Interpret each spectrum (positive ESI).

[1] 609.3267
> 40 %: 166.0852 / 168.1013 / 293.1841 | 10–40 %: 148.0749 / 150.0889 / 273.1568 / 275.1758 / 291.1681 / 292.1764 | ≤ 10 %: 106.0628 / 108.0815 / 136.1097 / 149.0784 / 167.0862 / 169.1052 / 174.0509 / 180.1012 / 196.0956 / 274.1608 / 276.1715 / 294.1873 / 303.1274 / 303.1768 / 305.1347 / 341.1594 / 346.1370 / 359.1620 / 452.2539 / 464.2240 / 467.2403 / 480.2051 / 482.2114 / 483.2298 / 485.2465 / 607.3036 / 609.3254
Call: Ion C33H45N4O7+, likely [M+H]+ of C33H44N4O7; structure open. Class: Tetrapyrroles and derivatives. Estimated probability 0.86. tR 4.8 min.
Ranked candidates for C33H44N4O7 [M+H]+: CCC1=C(C)C(Cc2[nH]c(Cc3[nH]c(CC4NC(=O)C(C)=C4CCO)c(C)c3CCC(=O)O)c(CCC(=O)O)c2C)NC1=O, p=10%; none of these, p=90%

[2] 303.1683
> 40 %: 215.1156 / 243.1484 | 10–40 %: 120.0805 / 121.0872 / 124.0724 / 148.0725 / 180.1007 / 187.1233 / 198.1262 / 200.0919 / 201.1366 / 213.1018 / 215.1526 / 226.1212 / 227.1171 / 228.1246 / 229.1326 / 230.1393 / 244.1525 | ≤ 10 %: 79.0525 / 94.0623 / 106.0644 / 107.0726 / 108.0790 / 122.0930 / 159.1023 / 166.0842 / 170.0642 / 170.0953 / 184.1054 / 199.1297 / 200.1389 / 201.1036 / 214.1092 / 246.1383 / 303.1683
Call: Tentatively CCC1=C(C)C(=O)NC1=Cc1[nH]c(C)c(CCC(=O)O)c1C or a related isomer (C17H22N2O3, [M+H]+). Estimated probability 0.51. tR 4.8 min.
Ranked candidates for C17H22N2O3 [M+H]+: CCC1=C(C)C(=O)NC1=Cc1[nH]c(C)c(CCC(=O)O)c1C, p=20%; CCC1=C(CC)C(=Cc2[nH]cc(CCC(=O)O)c2C)NC1=O, p=4%; CCC1=C(C)C(=O)NC1=Cc1cc(C)c(CCCC(=O)O)[nH]1, p=3%; none of these, p=73%

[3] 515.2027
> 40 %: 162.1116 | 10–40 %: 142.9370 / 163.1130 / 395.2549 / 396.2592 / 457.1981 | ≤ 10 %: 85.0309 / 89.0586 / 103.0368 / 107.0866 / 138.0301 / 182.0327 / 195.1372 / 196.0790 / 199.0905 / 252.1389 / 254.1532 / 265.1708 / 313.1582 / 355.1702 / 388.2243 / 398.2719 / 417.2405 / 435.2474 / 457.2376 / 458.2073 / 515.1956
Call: Small ions: 162.1116 C7H16NO3+, 89.0586 C4H9O2+. Formula: undetermined. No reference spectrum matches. tR 4.9 min.

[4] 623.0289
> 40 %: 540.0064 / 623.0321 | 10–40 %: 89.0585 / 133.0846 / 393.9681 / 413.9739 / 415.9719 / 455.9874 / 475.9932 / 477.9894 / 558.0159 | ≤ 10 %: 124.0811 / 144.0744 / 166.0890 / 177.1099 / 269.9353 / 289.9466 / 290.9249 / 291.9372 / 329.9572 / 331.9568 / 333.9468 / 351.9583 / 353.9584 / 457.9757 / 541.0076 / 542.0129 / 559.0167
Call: Small ions: 144.0744 C5H10N3O2+, 89.0585 C4H9O2+. Formula: undetermined. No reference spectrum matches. tR 5.0 min.

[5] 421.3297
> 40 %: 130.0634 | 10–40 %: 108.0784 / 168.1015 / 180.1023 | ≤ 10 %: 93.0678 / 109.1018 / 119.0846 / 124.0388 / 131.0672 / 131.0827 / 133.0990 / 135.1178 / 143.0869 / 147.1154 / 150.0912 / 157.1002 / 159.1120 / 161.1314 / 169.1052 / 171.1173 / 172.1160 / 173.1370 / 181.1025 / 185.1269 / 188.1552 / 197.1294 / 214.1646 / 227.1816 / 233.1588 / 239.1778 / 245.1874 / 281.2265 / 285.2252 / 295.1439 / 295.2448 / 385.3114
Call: Small ions: 157.1002 C12H13+, 150.0912 C9H12NO+, 147.1154 C11H15+, 130.0634 C9H8N+. Possible markers: 130.0634 (indole methylene). Formula: undetermined. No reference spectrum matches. tR 5.1 min.

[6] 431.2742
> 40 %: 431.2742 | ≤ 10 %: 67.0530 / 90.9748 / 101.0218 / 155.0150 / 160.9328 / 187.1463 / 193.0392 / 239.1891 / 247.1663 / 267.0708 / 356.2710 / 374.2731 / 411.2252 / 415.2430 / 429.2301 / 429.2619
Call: Composition C24H40NaO5+; not identified further. This scan alone may not settle the call. tR 5.2 min.

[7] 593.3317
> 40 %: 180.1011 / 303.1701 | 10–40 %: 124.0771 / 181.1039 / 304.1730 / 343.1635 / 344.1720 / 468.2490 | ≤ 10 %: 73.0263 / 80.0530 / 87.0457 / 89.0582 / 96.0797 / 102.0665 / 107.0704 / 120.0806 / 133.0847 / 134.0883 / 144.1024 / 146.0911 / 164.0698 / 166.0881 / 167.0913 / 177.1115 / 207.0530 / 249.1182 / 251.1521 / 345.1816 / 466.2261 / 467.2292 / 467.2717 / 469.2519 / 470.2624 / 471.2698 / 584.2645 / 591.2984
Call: Tentatively Urobilinogen, CCC1=C(C)C(Cc2[nH]c(Cc3[nH]c(CC4NC(=O)C(C)=C4CC)c(C)c3CCC(=O)O)c(CCC(=O)O)c2C)NC1=O (C33H44N4O6, [M+H]+). Estimated probability 0.63. tR 5.3 min.
Ranked candidates for C33H44N4O6 [M+H]+: Urobilinogen, CCC1=C(C)C(Cc2[nH]c(Cc3[nH]c(CC4NC(=O)C(C)=C4CC)c(C)c3CCC(=O)O)c(CCC(=O)O)c2C)NC1=O, p=63%; CCC1=C(C)C(Cc2[nH]c(Cc3[nH]c(CC4NC(=O)C(CC)=C4C)c(C)c3CCC(=O)O)c(CCC(=O)O)c2C)NC1=O, p=6%; none of these, p=31%

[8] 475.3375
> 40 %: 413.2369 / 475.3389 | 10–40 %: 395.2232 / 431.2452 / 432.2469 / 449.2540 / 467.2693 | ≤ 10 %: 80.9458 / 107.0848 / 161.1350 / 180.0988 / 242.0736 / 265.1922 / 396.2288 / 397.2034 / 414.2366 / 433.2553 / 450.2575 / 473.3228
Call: Best ion formula, uncertain: C27H48NaO5+. Another ion of the same compound would help confirm this. Much of the strong signal is not assigned to this ion. tR 5.4 min.

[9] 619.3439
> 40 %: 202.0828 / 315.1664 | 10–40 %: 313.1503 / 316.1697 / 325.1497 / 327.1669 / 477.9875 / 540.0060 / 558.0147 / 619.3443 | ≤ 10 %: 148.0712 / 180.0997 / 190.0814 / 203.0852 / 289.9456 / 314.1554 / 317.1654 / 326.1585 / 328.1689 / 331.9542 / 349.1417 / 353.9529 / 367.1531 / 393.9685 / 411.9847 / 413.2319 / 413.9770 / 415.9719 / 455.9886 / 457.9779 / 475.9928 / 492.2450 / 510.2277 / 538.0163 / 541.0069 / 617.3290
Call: Likely Stercobilinogen, CCC1C(=O)NC(Cc2[nH]c(Cc3[nH]c(CC4NC(=O)C(C)C4CC)c(C)c3CCC(=O)O)c(CCC(=O)O)c2C)C1C (C33H48N4O6, [M+Na]+). Estimated probability 0.71. tR 5.4 min.
Ranked candidates for C33H48N4O6 [M+Na]+: Stercobilinogen, CCC1C(=O)NC(Cc2[nH]c(Cc3[nH]c(CC4NC(=O)C(C)C4CC)c(C)c3CCC(=O)O)c(CCC(=O)O)c2C)C1C, p=71%; none of these, p=29%

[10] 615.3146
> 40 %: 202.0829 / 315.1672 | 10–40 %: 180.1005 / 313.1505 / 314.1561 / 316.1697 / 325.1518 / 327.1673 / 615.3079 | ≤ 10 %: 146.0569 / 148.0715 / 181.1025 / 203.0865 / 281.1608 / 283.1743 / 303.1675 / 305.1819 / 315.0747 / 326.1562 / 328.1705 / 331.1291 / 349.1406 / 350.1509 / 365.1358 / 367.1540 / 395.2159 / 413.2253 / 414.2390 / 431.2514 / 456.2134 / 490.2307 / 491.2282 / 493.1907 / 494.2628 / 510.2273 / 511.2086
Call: Tentatively Urobilinogen, CCC1=C(C)C(Cc2[nH]c(Cc3[nH]c(CC4NC(=O)C(C)=C4CC)c(C)c3CCC(=O)O)c(CCC(=O)O)c2C)NC1=O (C33H44N4O6, [M+Na]+). Class: Tetrapyrroles and derivatives. This scan alone may not settle the call. Estimated probability 0.64. tR 5.4 min.
Ranked candidates for C33H44N4O6 [M+Na]+: Urobilinogen, CCC1=C(C)C(Cc2[nH]c(Cc3[nH]c(CC4NC(=O)C(C)=C4CC)c(C)c3CCC(=O)O)c(CCC(=O)O)c2C)NC1=O, p=64%; CCC1=C(C)C(Cc2[nH]c(Cc3[nH]c(CC4NC(=O)C(CC)=C4C)c(C)c3CCC(=O)O)c(CCC(=O)O)c2C)NC1=O, p=6%; none of these, p=30%

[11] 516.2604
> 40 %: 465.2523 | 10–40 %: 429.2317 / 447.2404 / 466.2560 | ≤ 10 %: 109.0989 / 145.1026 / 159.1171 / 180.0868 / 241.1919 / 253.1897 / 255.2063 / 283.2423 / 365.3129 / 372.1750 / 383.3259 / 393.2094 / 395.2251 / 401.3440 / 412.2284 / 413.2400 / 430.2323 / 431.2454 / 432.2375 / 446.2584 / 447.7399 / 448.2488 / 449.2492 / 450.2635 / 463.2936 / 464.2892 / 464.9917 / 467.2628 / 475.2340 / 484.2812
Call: Ranked ion formulas (unconfirmed): C25H42NO8S+ (79% of fragment height). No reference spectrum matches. tR 5.5 min.

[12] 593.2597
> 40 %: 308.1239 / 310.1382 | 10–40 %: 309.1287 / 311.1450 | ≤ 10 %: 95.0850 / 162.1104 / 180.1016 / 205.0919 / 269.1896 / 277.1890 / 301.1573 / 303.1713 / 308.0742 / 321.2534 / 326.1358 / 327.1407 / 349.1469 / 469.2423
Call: Composition C34H38N2NaO6+; not identified further. This scan alone may not settle the call. Estimated probability 0.94. tR 5.5 min.

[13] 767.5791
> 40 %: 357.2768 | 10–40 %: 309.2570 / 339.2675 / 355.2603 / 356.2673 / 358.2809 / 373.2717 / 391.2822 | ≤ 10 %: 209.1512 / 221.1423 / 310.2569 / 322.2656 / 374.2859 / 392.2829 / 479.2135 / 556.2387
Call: Tentatively CC(CCC(=O)OC1CCC2(C)C(C1)CC(O)C1C2CCC2(C)C(C(C)CCC(=O)O)CCC12)C1CCC2C3C(O)CC4CC(O)CCC4(C)C3CCC12C or a related isomer (C48H78O7, [M+H]+). Class: Steroids and steroid derivatives. Estimated probability 0.52. tR 5.6 min.
Ranked candidates for C48H78O7 [M+H]+: CC(CCC(=O)OC1CCC2(C)C(CCC3C2CC(O)C2(C)C(C(C)CCC(=O)O)CCC32)C1)C1CCC2C3CCC4CC(O)CCC4(C)C3CC(O)C12C, p=10%; CC(CCC(=O)OC1CCC2(C)C(C1)CC(O)C1C2CCC2(C)C(C(C)CCC(=O)O)CCC12)C1CCC2C3C(O)CC4CC(O)CCC4(C)C3CCC12C, p=10%; CC(CCC(=O)O)C1CCC2C3C(O)CC4CC(OC(=O)CCC(C)C5CCC6C7CCC8CC(O)CCC8(C)C7CC(O)C56C)CCC4(C)C3CCC12C, p=4%; CC(CCC(=O)OC1CCC2(C)C(CCC3C2CC(O)C2(C)C(C(C)CCC(=O)O)CCC32)C1)C1CCC2C3C(O)CC4CC(O)CCC4(C)C3CCC12C, p=3%; none of these, p=73%

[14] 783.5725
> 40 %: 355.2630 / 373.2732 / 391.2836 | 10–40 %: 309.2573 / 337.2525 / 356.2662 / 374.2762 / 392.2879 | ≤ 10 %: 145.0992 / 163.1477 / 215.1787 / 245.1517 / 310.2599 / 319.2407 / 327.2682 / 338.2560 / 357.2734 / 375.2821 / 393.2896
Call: Best ion formula, uncertain: C48H79O8+. This scan alone may not settle the call. Estimated probability 0.74. tR 5.7 min.

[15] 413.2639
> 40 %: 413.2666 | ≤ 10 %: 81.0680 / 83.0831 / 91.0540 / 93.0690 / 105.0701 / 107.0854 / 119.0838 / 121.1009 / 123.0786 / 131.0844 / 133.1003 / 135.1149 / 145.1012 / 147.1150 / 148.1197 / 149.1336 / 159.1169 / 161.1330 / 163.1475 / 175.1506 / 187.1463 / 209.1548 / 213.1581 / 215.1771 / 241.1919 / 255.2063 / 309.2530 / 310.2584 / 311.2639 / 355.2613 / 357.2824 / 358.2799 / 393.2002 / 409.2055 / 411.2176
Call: Small ions: 163.1475 C12H19+, 147.1150 C11H15+, 133.1003 C10H13+, 131.0844 C10H11+, 121.1009 C9H13+, 107.0854 C8H11+, 105.0701 C8H9+, 91.0540 C7H7+. Formula: undetermined. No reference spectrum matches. tR 5.7 min.

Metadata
Sample origin: Homo sapiens
MS platform: maXis
Preparation in this study: Fecal extracts analysed by C18 reversed-phase UHPLC coupled to a high-resolution Q-Exactive mass spectrometer.
Sample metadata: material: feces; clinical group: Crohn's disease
Project: IBD Severity Part 2 Human Samples
